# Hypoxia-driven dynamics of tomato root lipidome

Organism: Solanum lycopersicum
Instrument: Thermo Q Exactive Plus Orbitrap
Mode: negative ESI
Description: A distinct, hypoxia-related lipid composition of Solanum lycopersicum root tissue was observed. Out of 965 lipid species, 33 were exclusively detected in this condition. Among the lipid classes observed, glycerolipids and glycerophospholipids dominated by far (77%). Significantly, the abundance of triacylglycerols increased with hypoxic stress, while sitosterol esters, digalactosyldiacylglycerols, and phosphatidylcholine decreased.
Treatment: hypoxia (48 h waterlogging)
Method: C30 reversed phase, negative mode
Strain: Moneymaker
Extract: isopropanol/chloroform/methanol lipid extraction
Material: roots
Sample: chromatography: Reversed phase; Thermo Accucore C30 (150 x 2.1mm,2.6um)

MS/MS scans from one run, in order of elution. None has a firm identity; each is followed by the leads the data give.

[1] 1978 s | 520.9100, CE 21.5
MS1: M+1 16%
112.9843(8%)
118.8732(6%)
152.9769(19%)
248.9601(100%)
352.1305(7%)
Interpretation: Reads as inorganic or metal-containing ion.

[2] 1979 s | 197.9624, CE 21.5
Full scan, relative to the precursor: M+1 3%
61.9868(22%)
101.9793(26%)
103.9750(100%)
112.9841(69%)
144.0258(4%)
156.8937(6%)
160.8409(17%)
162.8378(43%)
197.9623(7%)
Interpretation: Reads as inorganic or metal-containing ion.

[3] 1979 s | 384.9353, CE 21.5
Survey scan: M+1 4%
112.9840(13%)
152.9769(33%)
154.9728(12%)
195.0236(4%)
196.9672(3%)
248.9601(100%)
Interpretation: Reads as inorganic or metal-containing ion.

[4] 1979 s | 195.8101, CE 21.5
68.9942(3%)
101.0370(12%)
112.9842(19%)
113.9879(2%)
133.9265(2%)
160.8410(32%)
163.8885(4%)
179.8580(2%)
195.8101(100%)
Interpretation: Reads as inorganic or metal-containing ion.

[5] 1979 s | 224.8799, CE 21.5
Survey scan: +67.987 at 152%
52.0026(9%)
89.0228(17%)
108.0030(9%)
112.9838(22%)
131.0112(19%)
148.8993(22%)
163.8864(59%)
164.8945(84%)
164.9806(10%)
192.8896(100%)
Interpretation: Reads as inorganic or metal-containing ion.

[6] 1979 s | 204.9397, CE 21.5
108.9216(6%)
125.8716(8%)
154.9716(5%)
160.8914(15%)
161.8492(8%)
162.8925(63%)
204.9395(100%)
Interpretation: Reads as inorganic or metal-containing ion.

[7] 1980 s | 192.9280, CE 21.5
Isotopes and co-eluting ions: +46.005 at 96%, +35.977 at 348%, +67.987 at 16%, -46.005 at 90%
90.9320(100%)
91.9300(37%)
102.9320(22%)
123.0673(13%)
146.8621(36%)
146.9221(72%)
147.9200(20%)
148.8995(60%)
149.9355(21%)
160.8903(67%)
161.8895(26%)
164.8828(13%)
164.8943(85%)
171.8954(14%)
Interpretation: Reads as inorganic or metal-containing ion.

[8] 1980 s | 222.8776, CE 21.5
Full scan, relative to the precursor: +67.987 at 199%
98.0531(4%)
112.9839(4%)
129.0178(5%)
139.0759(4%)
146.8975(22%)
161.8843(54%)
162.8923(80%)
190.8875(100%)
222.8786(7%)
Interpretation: Reads as inorganic or metal-containing ion.

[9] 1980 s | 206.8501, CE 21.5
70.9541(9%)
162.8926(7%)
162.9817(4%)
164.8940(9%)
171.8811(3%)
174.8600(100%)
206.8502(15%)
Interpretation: Reads as inorganic or metal-containing ion.

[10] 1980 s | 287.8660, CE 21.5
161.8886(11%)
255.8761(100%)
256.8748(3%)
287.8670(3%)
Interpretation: Reads as inorganic or metal-containing ion. This scan alone may not settle the call.

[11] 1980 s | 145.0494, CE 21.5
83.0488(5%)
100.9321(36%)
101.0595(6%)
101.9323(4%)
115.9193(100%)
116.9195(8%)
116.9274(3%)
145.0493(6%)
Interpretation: Reads as inorganic or metal-containing ion. The spectrum may be mixed.

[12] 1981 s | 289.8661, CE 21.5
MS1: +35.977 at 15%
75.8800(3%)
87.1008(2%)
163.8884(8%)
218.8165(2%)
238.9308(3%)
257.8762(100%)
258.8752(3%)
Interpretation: Reads as inorganic or metal-containing ion. This scan alone may not settle the call.

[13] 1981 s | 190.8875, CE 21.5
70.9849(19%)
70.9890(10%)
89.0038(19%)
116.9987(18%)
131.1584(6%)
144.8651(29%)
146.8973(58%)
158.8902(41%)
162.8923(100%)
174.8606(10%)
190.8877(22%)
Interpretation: Reads as inorganic or metal-containing ion. The spectrum may be mixed.

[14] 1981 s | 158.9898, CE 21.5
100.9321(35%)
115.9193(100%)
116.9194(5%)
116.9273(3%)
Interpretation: Reads as inorganic or metal-containing ion. The spectrum may be mixed.

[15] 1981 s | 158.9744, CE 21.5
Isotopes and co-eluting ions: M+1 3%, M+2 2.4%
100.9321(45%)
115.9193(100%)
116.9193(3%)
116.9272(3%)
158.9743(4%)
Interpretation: Reads as inorganic or metal-containing ion.

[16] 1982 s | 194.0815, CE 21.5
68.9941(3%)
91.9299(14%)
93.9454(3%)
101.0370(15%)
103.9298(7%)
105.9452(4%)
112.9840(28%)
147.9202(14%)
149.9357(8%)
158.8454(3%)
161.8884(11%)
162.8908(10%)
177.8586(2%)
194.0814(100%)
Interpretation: Reads as inorganic or metal-containing ion. This scan alone may not settle the call. The spectrum may be mixed.

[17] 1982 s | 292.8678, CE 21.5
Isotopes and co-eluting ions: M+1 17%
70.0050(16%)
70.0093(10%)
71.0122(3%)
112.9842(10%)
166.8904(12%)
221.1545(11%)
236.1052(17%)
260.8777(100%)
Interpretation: Reads as inorganic or metal-containing ion.

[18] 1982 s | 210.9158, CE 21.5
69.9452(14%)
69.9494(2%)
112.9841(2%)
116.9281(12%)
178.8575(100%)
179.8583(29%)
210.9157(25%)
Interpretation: Reads as inorganic or metal-containing ion. The spectrum may be mixed.

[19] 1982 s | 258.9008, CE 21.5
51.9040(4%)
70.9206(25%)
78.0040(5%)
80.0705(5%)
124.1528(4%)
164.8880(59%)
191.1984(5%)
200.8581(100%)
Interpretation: Reads as inorganic or metal-containing ion. This scan alone may not settle the call.

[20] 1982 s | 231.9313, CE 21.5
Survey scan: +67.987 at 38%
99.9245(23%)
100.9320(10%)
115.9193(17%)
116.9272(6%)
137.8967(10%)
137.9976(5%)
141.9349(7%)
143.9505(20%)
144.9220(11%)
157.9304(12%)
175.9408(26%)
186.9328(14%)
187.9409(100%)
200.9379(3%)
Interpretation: Reads as inorganic or metal-containing ion.

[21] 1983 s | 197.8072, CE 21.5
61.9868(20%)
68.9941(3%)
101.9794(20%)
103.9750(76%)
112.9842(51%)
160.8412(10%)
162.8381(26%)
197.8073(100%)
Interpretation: Reads as inorganic or metal-containing ion. The spectrum may be mixed.

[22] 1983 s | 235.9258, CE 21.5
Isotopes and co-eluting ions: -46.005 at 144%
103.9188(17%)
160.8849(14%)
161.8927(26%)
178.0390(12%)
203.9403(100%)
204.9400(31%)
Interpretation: Reads as inorganic or metal-containing ion.

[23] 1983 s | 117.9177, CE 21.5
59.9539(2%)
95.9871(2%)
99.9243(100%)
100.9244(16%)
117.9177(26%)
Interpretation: Reads as inorganic or metal-containing ion. The spectrum may be mixed.

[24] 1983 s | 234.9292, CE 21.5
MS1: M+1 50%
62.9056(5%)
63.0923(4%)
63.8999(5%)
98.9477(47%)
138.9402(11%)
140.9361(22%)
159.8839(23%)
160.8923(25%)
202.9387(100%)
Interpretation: Reads as inorganic or metal-containing ion.

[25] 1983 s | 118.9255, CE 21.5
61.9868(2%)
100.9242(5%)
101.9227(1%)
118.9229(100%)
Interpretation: Reads as inorganic or metal-containing ion.

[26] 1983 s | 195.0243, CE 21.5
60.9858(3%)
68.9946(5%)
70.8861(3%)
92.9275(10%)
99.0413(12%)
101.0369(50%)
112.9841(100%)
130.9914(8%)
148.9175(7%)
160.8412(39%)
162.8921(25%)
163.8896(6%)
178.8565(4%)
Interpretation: Reads as inorganic or metal-containing ion. The spectrum may be mixed.

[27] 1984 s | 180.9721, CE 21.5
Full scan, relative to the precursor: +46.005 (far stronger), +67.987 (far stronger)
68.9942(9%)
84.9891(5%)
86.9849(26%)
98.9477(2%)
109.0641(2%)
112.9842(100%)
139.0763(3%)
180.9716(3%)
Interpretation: Reads as inorganic or metal-containing ion.

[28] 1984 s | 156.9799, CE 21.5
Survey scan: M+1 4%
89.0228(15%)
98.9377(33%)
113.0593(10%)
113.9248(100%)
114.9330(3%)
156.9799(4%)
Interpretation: Reads as inorganic or metal-containing ion.

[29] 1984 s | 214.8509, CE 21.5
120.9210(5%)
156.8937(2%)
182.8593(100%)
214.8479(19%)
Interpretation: Reads as inorganic or metal-containing ion. This scan alone may not settle the call. The spectrum may be mixed.
